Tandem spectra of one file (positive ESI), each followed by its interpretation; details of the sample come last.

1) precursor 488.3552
peak_list = [(88.1185,2),(89.0617,2),(89.1150,1),(121.0663,4),(133.0876,4),(165.0964,3),(209.1163,2,"C12H17O3+"),(210.1047,1),(233.1848,4),(271.1564,1),(277.2119,4),(321.2386,2),(357.3233,1),(359.2034,20,"C18H31O7+ (*c1ccc(OCCOCCOCCOCCOCCOCCO)cc1)"),(359.2317,3),(365.1309,2),(470.3728,1),(471.3284,35,"C26H47O7+"),(486.6746,1),(488.3570,100,"C26H50NO7+ (precursor)")]
Annotation?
[M+NH4]+ of C26H46O7, probably CC(C)(C)CC(C)(C)c1ccc(OCCOCCOCCOCCOCCOCCO)cc1. Estimated probability 0.76. tR 72 s.
Structure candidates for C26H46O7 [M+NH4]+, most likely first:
  CC(C)(C)CC(C)(C)c1ccc(OCCOCCOCCOCCOCCOCCO)cc1, p=76%
  other, p=24%

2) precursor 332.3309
peak_list = [(58.0697,1),(88.1120,1),(91.0520,2),(109.1069,1),(117.0695,2,"C9H9+"),(119.0853,22,"C9H11+"),(142.0765,1),(149.0219,1),(149.0590,2),(212.2365,9,"C14H30N+"),(214.2487,2),(226.0508,1),(239.0593,1),(270.2615,1),(273.1481,1),(291.1581,1),(314.0862,3),(315.1402,1),(315.1653,1),(315.2194,1),(315.2556,3),(332.3294,100,"C23H42N+ (precursor)")]
Annotation?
Ion formula C23H42N+; adduct and structure open. This scan alone may not settle the call. Estimated probability 0.96. tR 74 s.

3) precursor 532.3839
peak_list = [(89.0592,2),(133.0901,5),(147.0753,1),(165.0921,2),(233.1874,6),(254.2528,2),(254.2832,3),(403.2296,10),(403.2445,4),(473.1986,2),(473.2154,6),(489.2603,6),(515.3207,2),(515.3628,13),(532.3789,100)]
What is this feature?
Small ions: 147.0753 C5H11N2O3+, 89.0592 C4H9O2+. Formula: undetermined. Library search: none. tR 75 s.

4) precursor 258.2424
peak_list = [(57.0732,4),(72.0472,3),(88.1131,2),(98.9766,10),(135.1133,3),(157.0209,6),(181.1190,2),(187.1481,5),(195.1417,3),(198.0400,3),(212.2384,8,"C14H30N+"),(216.1623,3),(223.1759,4),(223.2038,3,"C15H27O+"),(230.2470,57,"C14H32NO+"),(240.2324,26,"C15H30NO+"),(240.2660,3),(241.1530,9),(241.1731,4),(241.2136,18),(241.2426,4),(258.2419,100,"C15H32NO2+ (precursor)")]
What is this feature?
Ion formula C15H32NO2+; adduct and structure open. This scan alone may not settle the call. Estimated probability 0.96. tR 77 s.

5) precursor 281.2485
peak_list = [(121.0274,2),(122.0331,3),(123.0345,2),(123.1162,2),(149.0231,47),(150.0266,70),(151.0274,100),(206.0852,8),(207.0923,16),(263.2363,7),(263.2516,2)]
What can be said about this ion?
Best ion formula, uncertain: C18H33O2+. This ion alone may not settle the call. Much of the strong signal is not assigned to this ion. tR 77 s.

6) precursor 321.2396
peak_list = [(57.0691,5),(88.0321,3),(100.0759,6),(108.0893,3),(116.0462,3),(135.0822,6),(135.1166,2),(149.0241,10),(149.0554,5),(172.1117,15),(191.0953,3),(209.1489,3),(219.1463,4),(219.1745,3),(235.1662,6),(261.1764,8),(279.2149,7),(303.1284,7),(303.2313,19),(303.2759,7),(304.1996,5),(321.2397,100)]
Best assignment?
Ion formula C18H34NaO3+; adduct and structure open. This ion alone may not settle the call. tR 77 s.

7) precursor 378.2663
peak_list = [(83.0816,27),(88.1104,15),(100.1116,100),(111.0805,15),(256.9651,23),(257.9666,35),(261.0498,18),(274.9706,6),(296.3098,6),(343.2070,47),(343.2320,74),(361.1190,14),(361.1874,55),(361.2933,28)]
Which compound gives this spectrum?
Neutral losses: H2O + NH3 to 343.2320. Small ions: 100.1116 C6H14N+. Formula: undetermined. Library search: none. tR 77 s.

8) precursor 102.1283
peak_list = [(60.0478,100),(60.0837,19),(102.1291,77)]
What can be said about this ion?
Best ion formula, uncertain: C6H16N+. tR 79 s.

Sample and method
Organism: Mus musculus
Material: dorsal root ganglia
Treatment: high-fat diet plus streptozotocin
Time: 16 weeks of age
Strain: C57BL/6
Project: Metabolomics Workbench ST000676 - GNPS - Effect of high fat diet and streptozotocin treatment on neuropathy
